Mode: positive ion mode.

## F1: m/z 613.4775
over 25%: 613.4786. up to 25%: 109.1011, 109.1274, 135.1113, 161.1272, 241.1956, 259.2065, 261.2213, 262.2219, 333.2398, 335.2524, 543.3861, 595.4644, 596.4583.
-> Ion formula probably C39H65O5+. A better scan would help confirm this. Observed at 23.5 min.

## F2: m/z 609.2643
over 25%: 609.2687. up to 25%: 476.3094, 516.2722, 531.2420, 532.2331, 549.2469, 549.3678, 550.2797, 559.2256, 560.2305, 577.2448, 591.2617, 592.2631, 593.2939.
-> Ion formula probably C32H42NaO10+. A better scan would help confirm this. (p = 0.74). Observed at 20.7 min.
Peak assignments: 531.2420 = C32H35O7+; 577.2448 = C31H38NaO9+; 591.2617 = C32H40NaO9+; 609.2687 = C32H42NaO10+ (precursor)

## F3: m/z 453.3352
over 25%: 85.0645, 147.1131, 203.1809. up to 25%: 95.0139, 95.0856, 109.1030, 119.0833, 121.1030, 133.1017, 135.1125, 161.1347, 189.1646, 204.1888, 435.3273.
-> Ion formula probably C30H45O3+. (p = 0.66). Observed at 23.1 min.
Peak assignments: 85.0645 = C5H9O+; 95.0139 = C5H3O2+; 95.0856 = C7H11+; 109.1030 = C8H13+; 133.1017 = C10H13+; 189.1646 = C14H21+; 203.1809 = C15H23+; 435.3273 = C30H43O2+

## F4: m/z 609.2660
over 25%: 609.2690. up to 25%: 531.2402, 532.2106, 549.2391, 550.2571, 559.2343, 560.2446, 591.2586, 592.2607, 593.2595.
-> Ion formula probably C32H42NaO10+. A better scan would help confirm this. (p = 0.71). Observed at 20.7 min.
Peak assignments: 549.2391 = C30H38NaO8+; 591.2586 = C32H40NaO9+; 609.2690 = C32H42NaO10+ (precursor)

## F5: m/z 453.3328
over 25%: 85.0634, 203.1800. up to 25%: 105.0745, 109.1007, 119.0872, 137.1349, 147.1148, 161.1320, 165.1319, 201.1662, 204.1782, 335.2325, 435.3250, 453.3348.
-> Ion formula probably C30H45O3+. (p = 0.66). Observed at 23.1 min.
Peak assignments: 85.0634 = C5H9O+; 109.1007 = C8H13+; 119.0872 = C9H11+; 147.1148 = C11H15+; 161.1320 = C12H17+; 203.1800 = C15H23+; 435.3250 = C30H43O2+; 453.3348 = C30H45O3+ (precursor)

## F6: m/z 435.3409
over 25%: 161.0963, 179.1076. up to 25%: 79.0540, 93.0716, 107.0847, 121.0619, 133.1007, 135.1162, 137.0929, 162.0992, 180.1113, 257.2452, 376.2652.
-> C27H47O4+; most likely C27H46O4 as [M+H]+. No structure assigned. A better scan would help confirm this. (p = 0.91). Observed at 24.6 min.
Possible structures for C27H46O4 [M+H]+ (probability): 47% 3-O-palmitoylloliolide, CCCCCCCCCCCCCCCC(=O)OC1CC(C)(C)C2=CC(=O)OC2(C)C1; 53% not listed
Peak assignments: 79.0540 = C6H7+; 93.0716 = C7H9+; 107.0847 = C8H11+; 133.1007 = C10H13+; 135.1162 = C10H15+; 161.0963 = C11H13O+; 179.1076 = C11H15O2+

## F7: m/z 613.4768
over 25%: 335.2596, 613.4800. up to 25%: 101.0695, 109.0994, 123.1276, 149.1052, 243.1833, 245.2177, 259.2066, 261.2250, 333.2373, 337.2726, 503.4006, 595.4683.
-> Ion formula probably C39H65O5+. Observed at 23.5 min.

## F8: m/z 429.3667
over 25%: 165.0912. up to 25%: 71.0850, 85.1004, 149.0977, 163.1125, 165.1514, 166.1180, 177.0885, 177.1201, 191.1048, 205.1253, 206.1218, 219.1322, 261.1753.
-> Ion formula C29H49O2+; adduct and structure open. A better scan would help confirm this. (p = 0.90). Observed at 25.6 min.
Possible structures for C29H48O2 [M+H]+ (probability): 22% Cc1c(C)c2c(c(C)c1O)C=CC(C)(CCCC(C)CCCC(C)CCCC(C)C)O2; 3% C=C(C)C(CCC(C)CCCC(C)C)CCC1(C)CCc2c(C)c(O)c(C)c(C)c2O1; 75% not listed
Peak assignments: 71.0850 = C5H11+; 85.1004 = C6H13+; 149.0977 = C10H13O+; 163.1125 = C11H15O+; 165.0912 = C10H13O2+; 191.1048 = C12H15O2+

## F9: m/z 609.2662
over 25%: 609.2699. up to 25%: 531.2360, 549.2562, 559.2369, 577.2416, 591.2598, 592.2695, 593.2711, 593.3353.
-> Ion formula probably C32H42NaO10+. A better scan would help confirm this. (p = 0.75). Observed at 20.7 min.
Peak assignments: 577.2416 = C31H38NaO9+; 591.2598 = C32H40NaO9+; 609.2699 = C32H42NaO10+ (precursor)

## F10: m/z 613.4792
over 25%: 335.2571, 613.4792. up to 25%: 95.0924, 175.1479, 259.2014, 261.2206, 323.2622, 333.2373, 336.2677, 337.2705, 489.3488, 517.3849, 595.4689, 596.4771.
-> C39H65O5+; most likely C39H64O5 as [M+H]+. No structure assigned. (p = 0.76). Observed at 23.5 min.
Peak assignments: 175.1479 = C13H19+; 261.2206 = C18H29O+; 335.2571 = C21H35O3+; 337.2705 = C21H37O3+; 517.3849 = C32H53O5+; 595.4689 = C39H63O4+; 613.4792 = C39H65O5+ (precursor)

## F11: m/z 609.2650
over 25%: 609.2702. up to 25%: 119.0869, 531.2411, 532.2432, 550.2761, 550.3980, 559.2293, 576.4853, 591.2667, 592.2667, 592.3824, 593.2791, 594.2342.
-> Ion formula probably C32H42NaO10+. A better scan would help confirm this. Observed at 20.7 min.

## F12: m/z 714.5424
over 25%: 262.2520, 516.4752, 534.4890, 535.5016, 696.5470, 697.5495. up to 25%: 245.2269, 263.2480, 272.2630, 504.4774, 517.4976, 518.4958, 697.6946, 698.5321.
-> A weak lead: HexCer 34:2;O3, C40H75NO9, [M+H]+. (p = 0.59). Observed at 24.3 min.
Peak assignments: 245.2269 = C18H29+; 262.2520 = C18H32N+; 504.4774 = C33H62NO2+; 516.4752 = C34H62NO2+; 517.4976 = C35H65O2+; 518.4958 = C34H64NO2+; 534.4890 = C34H64NO3+; 535.5016 = C35H67O3+; 696.5470 = C40H74NO8+

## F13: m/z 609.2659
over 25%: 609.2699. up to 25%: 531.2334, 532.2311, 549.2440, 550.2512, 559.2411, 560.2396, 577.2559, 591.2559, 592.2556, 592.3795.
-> Ion formula probably C32H42NaO10+. A better scan would help confirm this. (p = 0.74). Observed at 20.7 min.
Peak assignments: 591.2559 = C32H40NaO9+; 609.2699 = C32H42NaO10+ (precursor)

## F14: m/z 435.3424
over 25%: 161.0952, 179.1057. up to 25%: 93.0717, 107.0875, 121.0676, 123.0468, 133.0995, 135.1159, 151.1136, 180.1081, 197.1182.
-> C27H47O4+; most likely C27H46O4 as [M+H]+. No structure assigned. A better scan would help confirm this. (p = 0.91). Observed at 24.6 min.
Possible structures for C27H46O4 [M+H]+ (probability): 47% 3-O-palmitoylloliolide, CCCCCCCCCCCCCCCC(=O)OC1CC(C)(C)C2=CC(=O)OC2(C)C1; 53% not listed
Peak assignments: 133.0995 = C10H13+; 135.1159 = C10H15+; 161.0952 = C11H13O+; 179.1057 = C11H15O2+; 197.1182 = C11H17O3+

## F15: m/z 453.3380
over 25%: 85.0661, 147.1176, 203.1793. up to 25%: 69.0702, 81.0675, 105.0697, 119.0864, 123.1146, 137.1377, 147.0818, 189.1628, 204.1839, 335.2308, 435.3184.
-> Ion formula probably C30H45O3+. (p = 0.66). Observed at 23.1 min.
Peak assignments: 69.0702 = C5H9+; 85.0661 = C5H9O+; 105.0697 = C8H9+; 119.0864 = C9H11+; 147.0818 = C10H11O+; 147.1176 = C11H15+; 189.1628 = C14H21+; 203.1793 = C15H23+

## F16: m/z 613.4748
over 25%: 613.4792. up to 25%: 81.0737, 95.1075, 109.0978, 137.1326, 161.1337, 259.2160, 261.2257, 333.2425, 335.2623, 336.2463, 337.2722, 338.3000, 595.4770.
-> Ion formula C39H65O5+; adduct and structure open. A better scan would help confirm this. Observed at 23.5 min.

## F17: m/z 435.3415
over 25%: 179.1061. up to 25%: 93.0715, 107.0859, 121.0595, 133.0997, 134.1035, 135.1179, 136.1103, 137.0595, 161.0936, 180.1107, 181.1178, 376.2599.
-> C27H47O4+; most likely C27H46O4 as [M+H]+. No structure assigned. A better scan would help confirm this. (p = 0.91). Observed at 24.6 min.
Possible structures for C27H46O4 [M+H]+ (probability): 47% 3-O-palmitoylloliolide, CCCCCCCCCCCCCCCC(=O)OC1CC(C)(C)C2=CC(=O)OC2(C)C1; 53% not listed
Peak assignments: 93.0715 = C7H9+; 107.0859 = C8H11+; 133.0997 = C10H13+; 135.1179 = C10H15+; 137.0595 = C8H9O2+; 179.1061 = C11H15O2+

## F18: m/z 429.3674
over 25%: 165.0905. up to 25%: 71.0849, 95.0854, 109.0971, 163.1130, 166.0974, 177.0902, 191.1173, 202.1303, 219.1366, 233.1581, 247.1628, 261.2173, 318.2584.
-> Ion formula probably C29H49O2+. A better scan would help confirm this. (p = 0.84). Observed at 25.6 min.
Possible structures for C29H48O2 [M+H]+ (probability): 20% Cc1c(C)c2c(c(C)c1O)C=CC(C)(CCCC(C)CCCC(C)CCCC(C)C)O2; 3% C=C(C)C(CCC(C)CCCC(C)C)CCC1(C)CCc2c(C)c(O)c(C)c(C)c2O1; 77% not listed
Peak assignments: 71.0849 = C5H11+; 95.0854 = C7H11+; 163.1130 = C11H15O+; 165.0905 = C10H13O2+; 177.0902 = C11H13O2+; 219.1366 = C14H19O2+

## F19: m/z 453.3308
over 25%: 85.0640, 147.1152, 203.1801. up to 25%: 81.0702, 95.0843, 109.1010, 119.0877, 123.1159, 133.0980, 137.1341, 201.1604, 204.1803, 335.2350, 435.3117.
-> Ion formula probably C30H45O3+. This ion alone may not settle the call. (p = 0.61). Observed at 23.1 min.
Peak assignments: 81.0702 = C6H9+; 85.0640 = C5H9O+; 95.0843 = C7H11+; 109.1010 = C8H13+; 123.1159 = C9H15+; 137.1341 = C10H17+; 147.1152 = C11H15+; 203.1801 = C15H23+; 335.2350 = C24H31O+

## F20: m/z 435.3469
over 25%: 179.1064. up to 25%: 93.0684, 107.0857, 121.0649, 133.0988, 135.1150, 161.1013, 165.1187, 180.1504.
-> Tentatively 3-O-palmitoylloliolide, CCCCCCCCCCCCCCCC(=O)OC1CC(C)(C)C2=CC(=O)OC2(C)C1 or a related isomer (C27H46O4, [M+H]+). (p = 0.50). Observed at 24.6 min.
Possible structures for C27H46O4 [M+H]+ (probability): 50% 3-O-palmitoylloliolide, CCCCCCCCCCCCCCCC(=O)OC1CC(C)(C)C2=CC(=O)OC2(C)C1; 50% not listed
Peak assignments: 93.0684 = C7H9+; 107.0857 = C8H11+; 121.0649 = C8H9O+; 135.1150 = C10H15+; 179.1064 = C11H15O2+

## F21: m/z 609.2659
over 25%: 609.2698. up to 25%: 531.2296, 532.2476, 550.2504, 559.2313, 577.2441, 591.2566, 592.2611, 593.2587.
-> Ion formula probably C32H42NaO10+. A better scan would help confirm this. (p = 0.74). Observed at 20.7 min.
Peak assignments: 531.2296 = C30H36NaO7+; 577.2441 = C31H38NaO9+; 591.2566 = C32H40NaO9+; 609.2698 = C32H42NaO10+ (precursor)

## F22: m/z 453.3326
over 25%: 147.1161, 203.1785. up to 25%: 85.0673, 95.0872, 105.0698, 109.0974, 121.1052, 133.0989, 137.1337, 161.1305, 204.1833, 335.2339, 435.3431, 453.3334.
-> Ion formula probably C30H45O3+. This ion alone may not settle the call. (p = 0.65). Observed at 23.1 min.
Peak assignments: 95.0872 = C7H11+; 105.0698 = C8H9+; 137.1337 = C10H17+; 147.1161 = C11H15+; 161.1305 = C12H17+; 203.1785 = C15H23+; 335.2339 = C24H31O+; 453.3334 = C30H45O3+ (precursor)

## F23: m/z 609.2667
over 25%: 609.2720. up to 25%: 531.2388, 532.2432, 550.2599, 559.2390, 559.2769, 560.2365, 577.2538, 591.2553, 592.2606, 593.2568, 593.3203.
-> Ion formula probably C32H42NaO10+. A better scan would help confirm this. (p = 0.73). Observed at 20.7 min.
Peak assignments: 591.2553 = C32H40NaO9+; 609.2720 = C32H42NaO10+ (precursor)

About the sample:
Source: Myoporum montanum
Mass spectrometer: micrOTOF-Q II
Study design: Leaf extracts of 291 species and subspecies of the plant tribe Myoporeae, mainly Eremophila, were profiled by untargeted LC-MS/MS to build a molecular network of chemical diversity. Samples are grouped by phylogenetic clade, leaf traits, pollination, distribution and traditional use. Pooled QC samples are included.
Phylogenetic clade: ag
Material: leaf extract
Setting: widespread
Title: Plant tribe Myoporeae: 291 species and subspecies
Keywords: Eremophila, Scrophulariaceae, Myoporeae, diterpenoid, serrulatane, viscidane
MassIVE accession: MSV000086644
